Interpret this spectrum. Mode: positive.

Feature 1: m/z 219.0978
peaks = [(127.0380,432,"C6H7O3+ loss of C5H9Na"),(131.0847,1438,"C10H11+ loss of CH5NaO3"),(145.1001,424,"C11H13+ loss of H3NaO3"),(149.0952,840,"C10H13O+ loss of CH3NaO2"),(155.0328,619),(156.1093,631),(159.0797,829,"C11H11O+ loss of H5NaO2"),(159.1156,440),(173.0943,491),(177.0896,801,"C11H13O2+ loss of H3NaO"),(201.0890,464),(201.1390,1053),(202.1217,1563),(219.0970,10000,"precursor")]
Interpretation: The ion is C11H16NaO3+. Class: Benzofurans. Another ion of the same compound would help confirm this. Eluted at 4.3 min.

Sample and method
Listed for the study as a whole: environmental samples, Synechococcus
Acquired on: Q Exactive Plus
Preparation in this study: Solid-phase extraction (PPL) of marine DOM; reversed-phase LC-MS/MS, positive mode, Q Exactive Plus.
Method: positive mode MS2, Q Exactive Plus
Material: algal extract
Study: DOM Inter-Laboratory-LCMS-2021-Lab030
